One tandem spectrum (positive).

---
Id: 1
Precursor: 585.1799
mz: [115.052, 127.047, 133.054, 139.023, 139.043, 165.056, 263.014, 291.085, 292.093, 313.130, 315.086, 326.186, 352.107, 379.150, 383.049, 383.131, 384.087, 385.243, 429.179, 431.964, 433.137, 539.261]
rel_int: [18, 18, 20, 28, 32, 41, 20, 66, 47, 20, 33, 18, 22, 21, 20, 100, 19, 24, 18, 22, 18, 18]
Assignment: Ion formula probably C26H33O15+. tR 2.0 min.
Annotated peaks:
433.137: C18H25O12+
429.179: C20H29O10+
383.131: C18H23O9+
383.049: C12H15O14+
379.150: C23H23O5+
315.086: C17H15O6+
313.130: C15H21O7+
291.085: C15H15O6+
165.056: C9H9O3+
139.023: C3H7O6+
115.052: C9H7+

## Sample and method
MS platform: maXis
Method: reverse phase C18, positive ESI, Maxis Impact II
Run type: blank
Study: Lululemon clothes study
MassIVE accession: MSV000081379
